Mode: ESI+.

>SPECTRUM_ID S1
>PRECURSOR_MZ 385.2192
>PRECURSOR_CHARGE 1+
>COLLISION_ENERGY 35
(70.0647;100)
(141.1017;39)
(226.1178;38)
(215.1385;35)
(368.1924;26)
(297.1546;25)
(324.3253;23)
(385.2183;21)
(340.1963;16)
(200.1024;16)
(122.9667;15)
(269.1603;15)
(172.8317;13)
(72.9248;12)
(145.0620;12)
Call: Losses from the precursor: NH3 to 368.1924, CH3NO to 340.1963. Retention time: 560 s.

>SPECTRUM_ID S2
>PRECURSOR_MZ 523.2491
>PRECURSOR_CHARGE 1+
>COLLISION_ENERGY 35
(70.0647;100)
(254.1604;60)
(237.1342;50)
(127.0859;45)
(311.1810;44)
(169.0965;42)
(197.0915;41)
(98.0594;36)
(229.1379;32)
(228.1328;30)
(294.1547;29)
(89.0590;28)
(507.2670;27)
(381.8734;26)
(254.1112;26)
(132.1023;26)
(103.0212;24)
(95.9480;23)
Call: Unassigned. Retention time: 562 s.

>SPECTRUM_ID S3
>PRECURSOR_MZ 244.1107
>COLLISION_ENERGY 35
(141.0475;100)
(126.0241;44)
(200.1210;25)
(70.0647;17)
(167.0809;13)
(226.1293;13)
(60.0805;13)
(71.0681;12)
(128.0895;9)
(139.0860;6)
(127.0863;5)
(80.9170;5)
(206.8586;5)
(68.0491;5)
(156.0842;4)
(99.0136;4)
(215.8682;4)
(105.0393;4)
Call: Likely S-methyl-ergothioneine, CSc1ncc(CC(C(=O)[O-])[N+](C)(C)C)[nH]1 (C10H17N3O2S, [M+H]+). Likely class: Carboxylic acids and derivatives. Retention time: 562 s.
Peaks:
- 60.0805: C3H10N+ protonated trimethylamine
- 68.0491: C4H6N+
- 70.0647: C4H8N+
- 126.0241: C5H6N2S+•
- 127.0863: C6H11N2O+
- 139.0860: C7H11N2O+
- 141.0475: C6H9N2S+
- 156.0842: C8H14NS+ (C2H4N2O2 lost)
- 167.0809: C8H11N2O2+ (C2H7NS lost)
- 200.1210: C9H18N3S+ (CO2 lost)
Candidates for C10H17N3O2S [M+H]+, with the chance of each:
- S-methyl-ergothioneine, CSc1ncc(CC(C(=O)[O-])[N+](C)(C)C)[nH]1 (0.78)
- not listed (0.22)

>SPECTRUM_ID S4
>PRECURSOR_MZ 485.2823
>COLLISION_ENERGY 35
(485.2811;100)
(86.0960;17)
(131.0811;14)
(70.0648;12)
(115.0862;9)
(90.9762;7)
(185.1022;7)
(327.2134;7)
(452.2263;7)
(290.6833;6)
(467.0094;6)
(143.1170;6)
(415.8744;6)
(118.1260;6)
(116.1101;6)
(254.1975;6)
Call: Tentative composition C20H37N8O6+. Another ion of the same compound would help confirm this. Retention time: 563 s.
Peaks:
- 70.0648: C4H8N+
- 86.0960: C5H12N+
- 115.0862: C5H11N2O+
- 131.0811: C5H11N2O2+
- 143.1170: C7H15N2O+
- 185.1022: C7H13N4O2+
- 327.2134: C16H29N3O4+•
- 485.2811: precursor

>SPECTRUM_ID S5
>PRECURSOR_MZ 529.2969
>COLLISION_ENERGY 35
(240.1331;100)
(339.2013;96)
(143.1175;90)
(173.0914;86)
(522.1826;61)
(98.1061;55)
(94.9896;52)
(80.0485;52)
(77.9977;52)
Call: Likely formula C23H40N6O8 ([M+H]+, ion C23H41N6O8+). A better scan would help confirm this. Retention time: 564 s.
Peaks:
- 77.9977: C4NO+
- 80.0485: C5H6N+
- 143.1175: C7H15N2O+
- 173.0914: C7H13N2O3+
- 240.1331: C11H18N3O3+
- 339.2013: C16H27N4O4+

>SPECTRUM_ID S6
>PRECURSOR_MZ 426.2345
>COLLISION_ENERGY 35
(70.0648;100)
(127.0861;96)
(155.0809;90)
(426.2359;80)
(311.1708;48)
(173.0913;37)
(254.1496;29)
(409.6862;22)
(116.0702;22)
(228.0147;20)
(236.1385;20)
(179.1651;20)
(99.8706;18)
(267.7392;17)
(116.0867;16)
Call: Unassigned. Retention time: 564 s.

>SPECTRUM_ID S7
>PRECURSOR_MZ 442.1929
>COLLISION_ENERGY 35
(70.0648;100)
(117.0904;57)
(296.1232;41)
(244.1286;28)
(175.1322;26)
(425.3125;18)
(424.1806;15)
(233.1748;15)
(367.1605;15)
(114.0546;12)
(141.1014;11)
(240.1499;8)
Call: Reads as metal adduct ion. The spectrum may be mixed. Retention time: 564 s.

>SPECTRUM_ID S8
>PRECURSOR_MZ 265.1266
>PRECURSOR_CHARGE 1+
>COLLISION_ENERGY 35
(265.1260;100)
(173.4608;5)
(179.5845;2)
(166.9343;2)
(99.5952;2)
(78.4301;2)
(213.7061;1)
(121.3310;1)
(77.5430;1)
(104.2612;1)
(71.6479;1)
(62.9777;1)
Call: Composition C10H18N4NaO3+; not identified further. Another ion of the same compound would help confirm this. Retention time: 565 s.

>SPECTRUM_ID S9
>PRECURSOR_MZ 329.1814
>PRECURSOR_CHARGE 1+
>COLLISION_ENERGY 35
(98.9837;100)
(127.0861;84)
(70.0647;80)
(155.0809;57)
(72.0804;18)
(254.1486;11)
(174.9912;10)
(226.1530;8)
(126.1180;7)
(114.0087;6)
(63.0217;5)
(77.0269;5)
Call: Likely formula C14H24N4O5 ([M+H]+, ion C14H25N4O5+). Likely class: Polypeptides. Retention time: 565 s.
Peaks:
- 63.0217: C5H3+
- 70.0647: C4H8N+
- 72.0804: C4H10N+
- 127.0861: C6H11N2O+
- 155.0809: C7H11N2O2+
- 226.1530: C11H20N3O2+
- 254.1486: C12H20N3O3+ (C2H5NO2 lost)
Candidates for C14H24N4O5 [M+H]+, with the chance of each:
- CC(C)C(NC(=O)C1CCCN1C(=O)CN)C(=O)NCC(=O)O (in silico) (0.19)
- not listed (0.81)

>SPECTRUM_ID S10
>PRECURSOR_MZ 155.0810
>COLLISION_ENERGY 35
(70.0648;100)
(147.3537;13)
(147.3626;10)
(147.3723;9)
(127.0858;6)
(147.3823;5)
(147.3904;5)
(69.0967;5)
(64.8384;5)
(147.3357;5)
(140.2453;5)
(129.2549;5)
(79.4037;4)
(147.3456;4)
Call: Composition C7H11N2O2+; not identified further. May be an in-source fragment. Retention time: 567 s.
Peaks:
- 70.0648: C4H8N+ (C3H3NO2 lost)
- 127.0858: C6H11N2O+ (CO lost)

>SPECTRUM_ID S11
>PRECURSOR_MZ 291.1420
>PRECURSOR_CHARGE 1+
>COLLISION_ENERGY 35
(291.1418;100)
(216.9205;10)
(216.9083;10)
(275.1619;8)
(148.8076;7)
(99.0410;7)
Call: Composition C12H20N4NaO3+; not identified further. Another ion of the same compound would help confirm this. Retention time: 567 s.

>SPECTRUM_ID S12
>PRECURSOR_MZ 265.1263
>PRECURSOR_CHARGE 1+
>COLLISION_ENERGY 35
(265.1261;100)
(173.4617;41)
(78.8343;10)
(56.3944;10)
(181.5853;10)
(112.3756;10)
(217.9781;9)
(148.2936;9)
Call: Composition C10H18N4NaO3+; not identified further. Another ion of the same compound would help confirm this. Retention time: 568 s.

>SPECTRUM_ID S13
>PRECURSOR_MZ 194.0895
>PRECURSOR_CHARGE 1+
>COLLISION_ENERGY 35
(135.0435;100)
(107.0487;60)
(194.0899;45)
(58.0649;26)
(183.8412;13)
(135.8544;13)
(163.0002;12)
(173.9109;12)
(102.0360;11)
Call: Tentative composition C7H13N3NaO2+. Retention time: 569 s.

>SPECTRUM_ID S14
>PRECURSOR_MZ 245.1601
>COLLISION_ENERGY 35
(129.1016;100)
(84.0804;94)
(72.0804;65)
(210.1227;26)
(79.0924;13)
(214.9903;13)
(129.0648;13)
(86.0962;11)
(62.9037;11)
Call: Tentative composition C10H21N4O3+. Likely class: Carboxylic acids and derivatives. Retention time: 569 s.
Peaks:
- 72.0804: C4H10N+
- 84.0804: C5H10N+
- 86.0962: C5H12N+
- 129.0648: C5H9N2O2+
- 129.1016: C6H13N2O+
- 210.1227: C10H16N3O2+ (H2O + NH3 lost)
Candidates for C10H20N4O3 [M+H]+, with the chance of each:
- NCCCCC(N)C(=O)NC(C=O)CC(N)=O (in silico) (0.07)
- 2,6-diamino-N-[2-oxo-2-(2-oxoethylamino)ethyl]hexanamide, NCCCCC(N)C(=O)NCC(=O)NCC=O (0.06)
- not listed (0.87)

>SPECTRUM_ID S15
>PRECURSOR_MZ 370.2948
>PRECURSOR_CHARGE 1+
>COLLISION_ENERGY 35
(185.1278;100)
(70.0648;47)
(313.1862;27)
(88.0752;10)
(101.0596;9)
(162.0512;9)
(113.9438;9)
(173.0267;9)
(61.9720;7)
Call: Unknown. Retention time: 569 s.

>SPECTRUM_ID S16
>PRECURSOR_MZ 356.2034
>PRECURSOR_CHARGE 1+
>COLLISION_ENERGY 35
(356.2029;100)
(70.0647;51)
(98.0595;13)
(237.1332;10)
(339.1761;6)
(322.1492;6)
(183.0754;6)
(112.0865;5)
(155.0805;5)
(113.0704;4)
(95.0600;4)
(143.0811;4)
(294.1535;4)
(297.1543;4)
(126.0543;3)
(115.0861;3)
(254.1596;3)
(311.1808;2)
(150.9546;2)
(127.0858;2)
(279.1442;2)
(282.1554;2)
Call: Losses from the precursor: NH3 to 339.1761. Formula candidates: C22H30NOS+, score 0.13. Retention time: 569 s.

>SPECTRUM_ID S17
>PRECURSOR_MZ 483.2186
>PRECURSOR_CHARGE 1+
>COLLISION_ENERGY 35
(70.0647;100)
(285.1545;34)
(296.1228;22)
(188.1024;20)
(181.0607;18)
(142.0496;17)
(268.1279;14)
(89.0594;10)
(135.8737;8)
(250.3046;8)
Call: Tentative composition C20H31N6O8+. Another ion of the same compound would help confirm this. Retention time: 570 s.
Peaks:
- 70.0647: C4H8N+
- 89.0594: C4H9O2+
- 142.0496: C6H8NO3+
- 181.0607: C8H9N2O3+
- 188.1024: C7H14N3O3+
- 268.1279: C12H18N3O4+
- 285.1545: C12H21N4O4+
- 296.1228: C13H18N3O5+

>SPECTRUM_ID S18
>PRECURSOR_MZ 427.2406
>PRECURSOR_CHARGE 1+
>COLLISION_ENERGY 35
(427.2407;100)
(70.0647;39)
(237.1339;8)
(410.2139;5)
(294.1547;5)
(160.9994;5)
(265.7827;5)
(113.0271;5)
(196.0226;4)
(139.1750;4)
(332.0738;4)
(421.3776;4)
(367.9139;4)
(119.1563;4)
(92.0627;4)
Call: Losses from the precursor: NH3 to 410.2139. Retention time: 570 s.

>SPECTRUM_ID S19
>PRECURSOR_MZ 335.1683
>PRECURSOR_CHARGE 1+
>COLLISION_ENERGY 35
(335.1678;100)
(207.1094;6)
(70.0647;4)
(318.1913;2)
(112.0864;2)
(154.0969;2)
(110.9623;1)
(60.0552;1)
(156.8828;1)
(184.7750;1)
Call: Tentative composition C14H24N4NaO4+. A better scan would help confirm this. Retention time: 570 s.
Peaks:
- 70.0647: C4H8N+
- 112.0864: C5H10N3+
- 154.0969: C7H12N3O+
- 207.1094: C9H16N2NaO2+
- 335.1678: precursor

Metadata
Organism or sample type: Homo sapiens
MS platform: Obitrap ID-X Tribrid
Clinical group: deceased body donor
Method: HILIC, positive ESI, metabolomics
Decomposition stage: Skeletonised
Material: tibial bone
Time: 834 days post-mortem
Dataset: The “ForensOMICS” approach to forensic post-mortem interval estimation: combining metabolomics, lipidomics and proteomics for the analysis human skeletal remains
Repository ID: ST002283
